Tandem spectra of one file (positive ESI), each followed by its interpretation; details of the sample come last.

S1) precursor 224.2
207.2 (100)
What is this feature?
Tentative composition C10H26NO4+. This ion alone may not settle the call. It comes off at 25.0 min. CE 35.

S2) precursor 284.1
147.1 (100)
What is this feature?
Likely siloxane background ion. A better scan would help confirm this. It comes off at 25.8 min. CE 35.

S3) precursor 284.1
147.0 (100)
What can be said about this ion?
Likely siloxane background ion. A better scan would help confirm this. It comes off at 25.7 min. CE 35.

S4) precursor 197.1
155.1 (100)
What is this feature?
Tentative composition C10H13O4+. A better scan would help confirm this. It comes off at 24.1 min. CE 35.

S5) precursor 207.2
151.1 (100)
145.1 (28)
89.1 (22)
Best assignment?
Tentative composition C10H23O4+. A better scan would help confirm this. It comes off at 25.0 min. CE 35.

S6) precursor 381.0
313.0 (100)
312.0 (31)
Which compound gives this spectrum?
Likely inorganic or metal-containing ion. A better scan would help confirm this. It comes off at 26.0 min. CE 35.

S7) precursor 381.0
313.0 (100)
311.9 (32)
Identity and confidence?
Likely inorganic or metal-containing ion. A better scan would help confirm this. It comes off at 24.6 min. CE 35.

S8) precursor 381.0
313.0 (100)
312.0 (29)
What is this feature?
Likely inorganic or metal-containing ion. A better scan would help confirm this. It comes off at 23.9 min. CE 35.

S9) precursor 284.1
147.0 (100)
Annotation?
Likely siloxane background ion. A better scan would help confirm this. It comes off at 25.8 min. CE 35.

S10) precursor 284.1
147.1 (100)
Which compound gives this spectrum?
Likely siloxane background ion. A better scan would help confirm this. It comes off at 25.8 min. CE 35.

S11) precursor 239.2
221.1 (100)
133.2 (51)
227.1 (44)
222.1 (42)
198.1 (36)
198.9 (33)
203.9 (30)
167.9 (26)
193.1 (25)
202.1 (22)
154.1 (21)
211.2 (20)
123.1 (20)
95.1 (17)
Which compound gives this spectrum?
Tentative composition C14H27N2O+. A better scan would help confirm this. The spectrum may be mixed. It comes off at 24.4 min. CE 35.

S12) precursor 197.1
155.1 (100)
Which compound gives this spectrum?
Tentative composition C10H13O4+. A better scan would help confirm this. It comes off at 24.0 min. CE 35.

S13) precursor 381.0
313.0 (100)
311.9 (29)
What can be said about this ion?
Likely inorganic or metal-containing ion. A better scan would help confirm this. It comes off at 25.9 min. CE 35.

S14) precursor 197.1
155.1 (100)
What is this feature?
Tentative composition C10H13O4+. It comes off at 24.1 min. CE 35.
Possible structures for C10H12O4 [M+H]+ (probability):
  3',5'-Dimethoxy-4'-hydroxyacetophenone, COc1cc(C(C)=O)cc(OC)c1O, p=0.19
  2,6-dimethoxyphenol acetate, COc1cccc(OC)c1OC(C)=O, p=0.04
  something else, p=0.77

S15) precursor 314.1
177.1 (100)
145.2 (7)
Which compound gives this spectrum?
[M+H]+ of C18H19NO4; a weak lead is feruloyltyramine, COc1cc(C=CC(=O)NCCc2ccc(O)cc2)ccc1O or something close to it. It comes off at 25.5 min. CE 35.
Possible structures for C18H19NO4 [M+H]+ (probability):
  feruloyltyramine, COc1cc(C=CC(=O)NCCc2ccc(O)cc2)ccc1O, p=0.26
  COc1ccc(C=CC(=O)NCCc2ccc(O)cc2)cc1O, p=0.07
  something else, p=0.67

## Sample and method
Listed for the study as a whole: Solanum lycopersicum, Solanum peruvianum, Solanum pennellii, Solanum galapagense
MS platform: LTQ-FT (Thermo Fisher Scientific)
This injection: organism: Solanum peruvianum; tissue: fruit; cultivar: LA0372
Study: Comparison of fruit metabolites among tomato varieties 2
